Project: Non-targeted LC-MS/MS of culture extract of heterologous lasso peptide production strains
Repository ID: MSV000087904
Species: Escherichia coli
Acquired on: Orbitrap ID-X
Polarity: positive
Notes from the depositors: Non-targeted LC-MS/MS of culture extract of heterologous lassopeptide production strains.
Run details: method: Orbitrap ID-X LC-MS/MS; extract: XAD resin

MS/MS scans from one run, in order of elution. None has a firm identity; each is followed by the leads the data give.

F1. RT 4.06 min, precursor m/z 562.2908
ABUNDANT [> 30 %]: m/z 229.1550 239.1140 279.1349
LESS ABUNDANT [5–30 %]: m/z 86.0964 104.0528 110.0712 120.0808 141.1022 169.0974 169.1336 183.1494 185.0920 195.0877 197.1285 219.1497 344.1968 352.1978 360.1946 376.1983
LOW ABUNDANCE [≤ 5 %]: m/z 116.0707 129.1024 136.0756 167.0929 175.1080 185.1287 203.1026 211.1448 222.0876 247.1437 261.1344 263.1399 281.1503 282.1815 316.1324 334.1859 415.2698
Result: Ion formula probably C24H44N5O8S+. Estimated probability 0.53.
Assigned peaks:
- 86.0964 = C5H12N+
- 104.0528 = C4H10NS+
- 110.0712 = C5H8N3+
- 120.0808 = C8H10N+
- 129.1024 = C6H13N2O+
- 141.1022 = C7H13N2O+
- 169.0974 = C8H13N2O2+
- 169.1336 = C9H17N2O+
- 183.1494 = C10H19N2O+
- 185.0920 = C8H13N2O3+
- 185.1287 = C9H17N2O2+
- 195.0877 = C8H11N4O2+
- 197.1285 = C10H17N2O2+
- 203.1026 = C8H15N2O4+
- 211.1448 = C11H19N2O2+
- 219.1497 = C13H19N2O+
- 229.1550 = C11H21N2O3+
- 239.1140 = C10H15N4O3+
- 279.1349 = C14H19N2O4+
- 344.1968 = C11H30N5O5S+
- 360.1946 = C16H30N3O4S+
- 376.1983 = C17H30NO8+

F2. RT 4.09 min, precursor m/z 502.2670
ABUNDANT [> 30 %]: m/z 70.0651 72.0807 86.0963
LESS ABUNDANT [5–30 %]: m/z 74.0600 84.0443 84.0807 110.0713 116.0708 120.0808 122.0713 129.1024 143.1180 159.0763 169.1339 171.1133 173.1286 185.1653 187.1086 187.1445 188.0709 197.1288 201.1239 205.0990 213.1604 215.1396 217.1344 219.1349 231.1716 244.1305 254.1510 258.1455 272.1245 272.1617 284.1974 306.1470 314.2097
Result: Ion C25H36N5O6+, likely [M+H]+ of C25H35N5O6; structure open. Estimated probability 0.85.
Assigned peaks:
- 70.0651 = C4H8N+
- 72.0807 = C4H10N+
- 74.0600 = C3H8NO+
- 84.0443 = C4H6NO+
- 84.0807 = C5H10N+
- 86.0963 = C5H12N+
- 110.0713 = C5H8N3+
- 116.0708 = C5H10NO2+
- 120.0808 = C8H10N+
- 122.0713 = C6H8N3+
- 129.1024 = C6H13N2O+
- 143.1180 = C7H15N2O+
- 159.0763 = C6H11N2O3+
- 169.1339 = C9H17N2O+
- 171.1133 = C8H15N2O2+
- 173.1286 = C8H17N2O2+
- 185.1653 = C10H21N2O+
- 187.1086 = C8H15N2O3+
- 187.1445 = C9H19N2O2+
- 188.0709 = C11H10NO2+
- 197.1288 = C10H17N2O2+
- 201.1239 = C9H17N2O3+
- 213.1604 = C11H21N2O2+
- 215.1396 = C10H19N2O3+
- 217.1344 = C13H17N2O+
- 219.1349 = C9H19N2O4+
- 258.1455 = C11H20N3O4+
- 272.1245 = C11H18N3O5+
- 284.1974 = C14H26N3O3+
Possible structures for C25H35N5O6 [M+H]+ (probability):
- CC(C)C(NC(=O)C1CCCN1)C(=O)NC(C(=O)NC(Cc1c[nH]c2ccccc12)C(=O)O)C(C)O (in silico) (0.10)
- none of these (0.90)

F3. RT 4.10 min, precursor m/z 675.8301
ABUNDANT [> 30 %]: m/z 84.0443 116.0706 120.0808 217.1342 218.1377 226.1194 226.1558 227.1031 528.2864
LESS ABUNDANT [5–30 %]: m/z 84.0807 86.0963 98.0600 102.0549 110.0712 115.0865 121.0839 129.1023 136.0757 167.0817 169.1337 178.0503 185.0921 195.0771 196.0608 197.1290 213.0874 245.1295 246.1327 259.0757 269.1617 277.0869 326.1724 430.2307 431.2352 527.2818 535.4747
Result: By mass alone: 169.1337 C9H17N2O+, 167.0817 C8H11N2O2+, 136.0757 C8H10NO+, 129.1023 C6H13N2O+, 120.0808 C8H10N+, 116.0706 C5H10NO2+, 115.0865 C5H11N2O+, 110.0712 C5H8N3+, 102.0549 C4H8NO2+, 98.0600 C5H8NO+, 86.0963 C5H12N+, 84.0807 C5H10N+, 84.0443 C4H6NO+. Often a marker: 120.0808 (phenylalanine immonium), 86.0963 (leucine or isoleucine immonium), 84.0807 (lysine or pipecolate immonium); isomers are possible.

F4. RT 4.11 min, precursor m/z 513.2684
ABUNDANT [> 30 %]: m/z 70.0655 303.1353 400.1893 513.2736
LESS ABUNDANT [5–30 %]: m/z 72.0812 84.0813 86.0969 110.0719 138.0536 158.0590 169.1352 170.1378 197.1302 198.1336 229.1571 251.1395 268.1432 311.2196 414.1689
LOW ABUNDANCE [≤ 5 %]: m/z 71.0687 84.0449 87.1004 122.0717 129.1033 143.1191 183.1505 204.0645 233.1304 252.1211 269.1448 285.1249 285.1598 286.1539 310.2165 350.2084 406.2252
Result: By mass alone: 86.0969 C5H12N+, 84.0813 C5H10N+, 72.0812 C4H10N+, 70.0655 C4H8N+. Often a marker: 86.0969 (leucine or isoleucine immonium), 70.0655 (proline immonium); isomers are possible.

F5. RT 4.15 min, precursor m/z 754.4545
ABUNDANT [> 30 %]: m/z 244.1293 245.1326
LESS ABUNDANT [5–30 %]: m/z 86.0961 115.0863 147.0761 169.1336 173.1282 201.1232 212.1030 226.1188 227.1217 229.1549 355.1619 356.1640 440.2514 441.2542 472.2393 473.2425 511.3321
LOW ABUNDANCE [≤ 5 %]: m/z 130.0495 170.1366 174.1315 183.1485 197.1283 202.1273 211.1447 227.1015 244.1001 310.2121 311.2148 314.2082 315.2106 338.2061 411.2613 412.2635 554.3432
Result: Ion C35H61N8O10+, likely [M+H]+ of C35H60N8O10; structure open. The selected precursor is its M+1 isotope peak. Estimated probability 0.83.

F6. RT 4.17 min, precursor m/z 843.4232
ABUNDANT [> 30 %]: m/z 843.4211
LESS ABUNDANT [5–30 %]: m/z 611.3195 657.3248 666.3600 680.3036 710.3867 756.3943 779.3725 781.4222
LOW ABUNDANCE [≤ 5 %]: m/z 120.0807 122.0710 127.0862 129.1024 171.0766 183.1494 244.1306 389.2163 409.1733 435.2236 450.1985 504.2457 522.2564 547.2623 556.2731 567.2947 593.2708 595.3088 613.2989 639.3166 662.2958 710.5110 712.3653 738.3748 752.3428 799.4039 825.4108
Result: Mass differences fit H2O to 825.4108. By mass alone: 171.0766 C7H11N2O3+, 129.1024 C6H13N2O+, 122.0710 C6H8N3+, 120.0807 C8H10N+.

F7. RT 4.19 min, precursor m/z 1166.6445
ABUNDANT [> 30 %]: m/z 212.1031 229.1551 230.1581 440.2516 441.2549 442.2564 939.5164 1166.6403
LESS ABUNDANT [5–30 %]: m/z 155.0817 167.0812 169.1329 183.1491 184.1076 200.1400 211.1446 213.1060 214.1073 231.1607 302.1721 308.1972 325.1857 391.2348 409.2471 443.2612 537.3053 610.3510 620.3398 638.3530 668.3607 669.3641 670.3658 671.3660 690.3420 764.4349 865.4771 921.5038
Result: By mass alone: 155.0817 C7H11N2O2+.

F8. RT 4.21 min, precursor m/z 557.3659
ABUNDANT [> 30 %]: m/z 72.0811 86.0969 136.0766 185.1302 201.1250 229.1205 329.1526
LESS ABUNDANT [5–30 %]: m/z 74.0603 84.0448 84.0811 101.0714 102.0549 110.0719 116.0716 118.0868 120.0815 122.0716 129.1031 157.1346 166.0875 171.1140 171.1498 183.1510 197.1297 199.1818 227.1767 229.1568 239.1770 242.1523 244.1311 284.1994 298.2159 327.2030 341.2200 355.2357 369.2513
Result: Ion formula probably C26H49N6O7+. Estimated probability 0.53.
Assigned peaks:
- 72.0811 = C4H10N+
- 74.0603 = C3H8NO+
- 84.0448 = C4H6NO+
- 84.0811 = C5H10N+
- 86.0969 = C5H12N+
- 101.0714 = C4H9N2O+
- 102.0549 = C4H8NO2+
- 110.0719 = C5H8N3+
- 116.0716 = C5H10NO2+
- 118.0868 = C5H12NO2+
- 120.0815 = C8H10N+
- 122.0716 = C6H8N3+
- 129.1031 = C6H13N2O+
- 136.0766 = C8H10NO+
- 171.1498 = C9H19N2O+
- 229.1205 = C11H13N6+
- 229.1568 = C14H19N3+•
- 298.2159 = C20H28NO+
- 327.2030 = C15H27N4O4+

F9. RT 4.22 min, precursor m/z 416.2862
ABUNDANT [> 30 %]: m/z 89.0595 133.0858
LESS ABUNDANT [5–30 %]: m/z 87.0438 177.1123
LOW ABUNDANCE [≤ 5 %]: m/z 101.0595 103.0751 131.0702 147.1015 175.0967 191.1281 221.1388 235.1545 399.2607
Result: Ion C18H42NO9+, likely [M+NH4]+ of C18H38O9; structure open. Likely class: Organooxygen compounds. Estimated probability 0.80.
Assigned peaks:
- 87.0438 = C4H7O2+
- 89.0595 = C4H9O2+
- 147.1015 = C7H15O3+
- 177.1123 = C8H17O4+
Possible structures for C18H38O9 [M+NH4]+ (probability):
- 3,6,9,12,15,18,21,24-octaoxahexacosan-1-ol, CCOCCOCCOCCOCCOCCOCCOCCOCCO (0.23)
- none of these (0.77)

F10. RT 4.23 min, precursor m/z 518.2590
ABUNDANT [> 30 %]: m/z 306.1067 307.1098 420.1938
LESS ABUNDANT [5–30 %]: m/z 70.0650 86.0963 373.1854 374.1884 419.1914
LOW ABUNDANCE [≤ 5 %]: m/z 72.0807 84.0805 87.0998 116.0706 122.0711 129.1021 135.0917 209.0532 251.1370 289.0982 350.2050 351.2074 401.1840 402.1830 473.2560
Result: Ion C23H37N5NaO7+, likely [M+Na]+ of C23H37N5O7; structure open. Estimated probability 0.81.
Assigned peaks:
- 70.0650 = C4H8N+
- 86.0963 = C5H12N+
- 306.1067 = C12H17N3NaO5+
- 374.1884 = C14H29N3NaO7+

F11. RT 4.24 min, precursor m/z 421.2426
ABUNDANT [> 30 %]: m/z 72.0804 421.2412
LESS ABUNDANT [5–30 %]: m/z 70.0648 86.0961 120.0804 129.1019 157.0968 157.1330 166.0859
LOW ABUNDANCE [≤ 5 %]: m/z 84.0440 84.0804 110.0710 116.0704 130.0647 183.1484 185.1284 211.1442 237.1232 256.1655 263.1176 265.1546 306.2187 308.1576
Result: By mass alone: 120.0804 C8H10N+, 110.0710 C5H8N3+, 86.0961 C5H12N+, 72.0804 C4H10N+, 70.0648 C4H8N+. Often a marker: 120.0804 (phenylalanine immonium); isomers are possible.

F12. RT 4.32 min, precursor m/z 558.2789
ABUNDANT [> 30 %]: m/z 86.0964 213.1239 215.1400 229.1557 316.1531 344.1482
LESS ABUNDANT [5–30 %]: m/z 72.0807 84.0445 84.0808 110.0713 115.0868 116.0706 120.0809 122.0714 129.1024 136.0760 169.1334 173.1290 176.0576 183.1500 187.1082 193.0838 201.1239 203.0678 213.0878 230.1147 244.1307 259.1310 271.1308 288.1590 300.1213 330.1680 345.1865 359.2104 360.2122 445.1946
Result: By mass alone: 136.0760 C8H10NO+, 129.1024 C6H13N2O+, 120.0809 C8H10N+, 116.0706 C5H10NO2+, 115.0868 C5H11N2O+, 110.0713 C5H8N3+, 86.0964 C5H12N+, 84.0808 C5H10N+, 84.0445 C4H6NO+, 72.0807 C4H10N+. Often a marker: 110.0713 (histidine immonium), 86.0964 (leucine or isoleucine immonium), 84.0808 (lysine or pipecolate immonium); isomers are possible.

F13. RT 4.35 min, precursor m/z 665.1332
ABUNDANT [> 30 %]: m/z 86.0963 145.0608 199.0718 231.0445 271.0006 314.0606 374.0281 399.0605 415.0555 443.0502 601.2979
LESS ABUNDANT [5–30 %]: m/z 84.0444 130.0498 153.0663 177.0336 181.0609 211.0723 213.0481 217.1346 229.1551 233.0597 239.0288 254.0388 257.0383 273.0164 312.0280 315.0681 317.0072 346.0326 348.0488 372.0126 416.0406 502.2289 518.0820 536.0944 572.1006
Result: By mass alone: 145.0608 C5H9N2O3+, 130.0498 C5H8NO3+, 86.0963 C5H12N+, 84.0444 C4H6NO+. Often a marker: 86.0963 (leucine or isoleucine immonium), 84.0444 (glutamate or glutamine fragment); isomers are possible.

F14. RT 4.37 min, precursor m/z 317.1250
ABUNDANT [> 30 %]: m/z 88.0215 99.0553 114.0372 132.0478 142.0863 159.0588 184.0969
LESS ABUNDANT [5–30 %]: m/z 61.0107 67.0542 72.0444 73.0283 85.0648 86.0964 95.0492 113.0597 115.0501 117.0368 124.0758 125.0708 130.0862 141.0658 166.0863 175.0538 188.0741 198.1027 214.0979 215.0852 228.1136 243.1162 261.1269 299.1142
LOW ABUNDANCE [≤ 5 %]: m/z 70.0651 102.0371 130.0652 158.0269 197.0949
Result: Ion C15H17N4O4+, likely [M+H]+ of C15H16N4O4; structure open. Estimated probability 0.71.
Assigned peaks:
- 67.0542 = C5H7+
- 70.0651 = C4H8N+
- 72.0444 = C3H6NO+
- 73.0283 = C3H5O2+
- 85.0648 = C5H9O+
- 86.0964 = C5H12N+
- 95.0492 = C6H7O+
- 99.0553 = C4H7N2O+
- 113.0597 = C6H9O2+
- 115.0501 = C4H7N2O2+
- 124.0758 = C7H10NO+
- 125.0708 = C6H9N2O+
- 130.0652 = C9H8N+
- 130.0862 = C6H12NO2+
- 141.0658 = C6H9N2O2+
- 142.0863 = C7H12NO2+
- 166.0863 = C9H12NO2+
- 184.0969 = C9H14NO3+
- 198.1027 = C12H12N3+
- 214.0979 = C12H12N3O+
- 228.1136 = C13H14N3O+
- 299.1142 = C15H15N4O3+

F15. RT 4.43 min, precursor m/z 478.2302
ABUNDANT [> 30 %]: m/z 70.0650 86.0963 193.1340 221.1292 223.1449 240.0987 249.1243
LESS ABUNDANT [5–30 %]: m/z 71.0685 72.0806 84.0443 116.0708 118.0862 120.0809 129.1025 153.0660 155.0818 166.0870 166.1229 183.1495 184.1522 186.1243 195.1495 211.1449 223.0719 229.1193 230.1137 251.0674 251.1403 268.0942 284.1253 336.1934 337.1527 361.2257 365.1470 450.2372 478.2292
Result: By mass alone: 166.1229 C10H16NO+, 166.0870 C9H12NO2+, 155.0818 C7H11N2O2+, 153.0660 C7H9N2O2+, 129.1025 C6H13N2O+, 120.0809 C8H10N+, 118.0862 C5H12NO2+, 116.0708 C5H10NO2+, 86.0963 C5H12N+, 84.0443 C4H6NO+, 72.0806 C4H10N+, 70.0650 C4H8N+. Often a marker: 86.0963 (leucine or isoleucine immonium), 70.0650 (proline immonium); isomers are possible.

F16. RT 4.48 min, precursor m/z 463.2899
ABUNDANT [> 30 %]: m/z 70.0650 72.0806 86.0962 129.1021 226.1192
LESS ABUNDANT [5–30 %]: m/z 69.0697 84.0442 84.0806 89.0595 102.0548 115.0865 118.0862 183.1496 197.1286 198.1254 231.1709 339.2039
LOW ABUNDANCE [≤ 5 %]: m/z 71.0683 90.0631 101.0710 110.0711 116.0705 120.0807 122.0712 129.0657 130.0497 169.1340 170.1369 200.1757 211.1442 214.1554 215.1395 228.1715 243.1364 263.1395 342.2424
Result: Ion formula probably C24H39N4O5+. This spectrum alone may not be enough to confirm it. Estimated probability 0.66.
Assigned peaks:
- 69.0697 = C5H9+
- 70.0650 = C4H8N+
- 72.0806 = C4H10N+
- 84.0442 = C4H6NO+
- 84.0806 = C5H10N+
- 86.0962 = C5H12N+
- 102.0548 = C4H8NO2+
- 115.0865 = C5H11N2O+
- 118.0862 = C5H12NO2+
- 129.1021 = C6H13N2O+
- 183.1496 = C10H19N2O+
- 197.1286 = C10H17N2O2+
- 215.1395 = C10H19N2O3+
- 226.1192 = C10H16N3O3+
- 228.1715 = C11H22N3O2+
- 231.1709 = C11H23N2O3+
